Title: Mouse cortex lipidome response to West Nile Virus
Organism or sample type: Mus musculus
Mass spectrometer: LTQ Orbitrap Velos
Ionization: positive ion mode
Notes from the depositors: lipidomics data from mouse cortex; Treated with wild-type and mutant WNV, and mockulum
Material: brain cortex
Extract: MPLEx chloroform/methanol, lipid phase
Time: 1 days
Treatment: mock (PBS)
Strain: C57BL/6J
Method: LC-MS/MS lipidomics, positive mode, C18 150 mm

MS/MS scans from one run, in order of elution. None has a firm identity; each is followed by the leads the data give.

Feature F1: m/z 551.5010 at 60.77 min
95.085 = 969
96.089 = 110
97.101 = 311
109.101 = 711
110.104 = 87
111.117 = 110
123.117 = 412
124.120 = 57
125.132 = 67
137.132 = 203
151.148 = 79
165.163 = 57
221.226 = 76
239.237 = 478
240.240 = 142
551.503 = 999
Main product ions: 239.237 C16H31O+, 109.101 C8H13+, 95.085 C7H11+. The ion is C35H67O4+. Class: Glycerolipids. Confidence 1.00.

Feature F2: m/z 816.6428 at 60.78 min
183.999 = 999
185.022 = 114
Ion formula probably C46H91NO8P+.

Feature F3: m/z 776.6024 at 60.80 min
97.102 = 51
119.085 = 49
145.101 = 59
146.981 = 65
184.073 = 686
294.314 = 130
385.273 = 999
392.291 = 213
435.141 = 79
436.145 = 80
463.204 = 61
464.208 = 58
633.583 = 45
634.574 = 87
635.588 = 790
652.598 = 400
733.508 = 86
Mass differences fit C2H8NO4P to 635.588. Small ions: 145.101 C11H13+, 97.102 C7H13+. Formula: undetermined. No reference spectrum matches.

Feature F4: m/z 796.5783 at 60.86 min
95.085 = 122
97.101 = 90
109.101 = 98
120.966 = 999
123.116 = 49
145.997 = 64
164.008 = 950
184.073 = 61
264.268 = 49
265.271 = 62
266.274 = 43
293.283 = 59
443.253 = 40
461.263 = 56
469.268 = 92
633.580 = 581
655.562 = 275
Mass differences fit C2H8NO4P to 655.562. Assigned ions: 655.562 C41H76NaO4+, 164.008 C2H8NNaO4P+, 109.101 C8H13+, 95.085 C7H11+. Ion formula probably C43H84NNaO8P+. Class: Glycerophospholipids. Confidence 0.71.

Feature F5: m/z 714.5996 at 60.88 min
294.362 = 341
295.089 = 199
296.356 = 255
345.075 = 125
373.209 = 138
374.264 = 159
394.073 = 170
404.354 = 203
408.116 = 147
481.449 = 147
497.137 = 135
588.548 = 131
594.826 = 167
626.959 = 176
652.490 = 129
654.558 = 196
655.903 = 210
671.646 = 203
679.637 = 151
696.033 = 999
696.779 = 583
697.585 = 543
Ion formula probably C45H80NO5+. This scan alone may not settle the call.

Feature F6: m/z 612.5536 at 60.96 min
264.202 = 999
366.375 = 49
Ion formula probably C37H74NO5+. This scan alone may not settle the call. Much of the strong signal is not assigned to this ion.

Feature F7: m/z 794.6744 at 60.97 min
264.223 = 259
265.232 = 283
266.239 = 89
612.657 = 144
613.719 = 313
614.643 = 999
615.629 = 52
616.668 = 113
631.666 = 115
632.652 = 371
Ion formula probably C48H90NO7+. The selected precursor is its M+2 isotope peak.

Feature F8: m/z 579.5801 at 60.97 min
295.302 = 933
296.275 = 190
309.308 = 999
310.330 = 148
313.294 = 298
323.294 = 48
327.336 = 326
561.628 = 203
The ion is C37H75N2O2+. This scan alone may not settle the call. Much of the strong signal is not assigned to this ion.

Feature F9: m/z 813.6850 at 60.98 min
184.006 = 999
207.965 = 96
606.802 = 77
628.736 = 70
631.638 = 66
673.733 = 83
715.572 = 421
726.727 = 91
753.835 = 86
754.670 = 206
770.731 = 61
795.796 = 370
C47H94N2O6P+; most likely C47H93N2O6P as [M+H]+. No structure assigned. This scan alone may not settle the call. Confidence 0.74.

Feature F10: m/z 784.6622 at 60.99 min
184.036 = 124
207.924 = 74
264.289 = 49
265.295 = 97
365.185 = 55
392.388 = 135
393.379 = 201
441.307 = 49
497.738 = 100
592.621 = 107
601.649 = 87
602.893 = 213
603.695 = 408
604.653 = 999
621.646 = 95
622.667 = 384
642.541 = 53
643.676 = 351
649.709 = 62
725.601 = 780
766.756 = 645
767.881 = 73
Ion formula probably C46H90NO8+. This scan alone may not settle the call.

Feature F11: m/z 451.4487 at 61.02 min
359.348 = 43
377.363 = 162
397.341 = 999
Ion formula probably C30H59O2+. Another ion of the same compound would help confirm this. Much of the strong signal is not assigned to this ion.

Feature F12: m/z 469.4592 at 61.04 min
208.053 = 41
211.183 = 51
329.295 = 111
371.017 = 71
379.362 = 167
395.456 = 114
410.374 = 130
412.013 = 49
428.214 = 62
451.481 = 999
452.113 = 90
Ion formula probably C30H61O3+. This scan alone may not settle the call.

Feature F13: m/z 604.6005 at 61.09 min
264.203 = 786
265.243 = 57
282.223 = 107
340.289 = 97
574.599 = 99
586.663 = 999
The ion is C40H78NO2+. This scan alone may not settle the call. Much of the strong signal is not assigned to this ion.

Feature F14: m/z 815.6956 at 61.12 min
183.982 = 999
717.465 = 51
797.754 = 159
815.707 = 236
Ion formula probably C47H96N2O6P+. Much of the strong signal is not assigned to this ion.

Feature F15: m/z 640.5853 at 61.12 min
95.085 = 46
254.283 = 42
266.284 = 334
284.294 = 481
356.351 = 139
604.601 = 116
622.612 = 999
Fragment formulas: 356.351 C22H46NO2+, 284.294 C18H38NO+, 266.284 C18H36N+. The ion is C39H78NO5+. Much of the strong signal is not assigned to this ion.
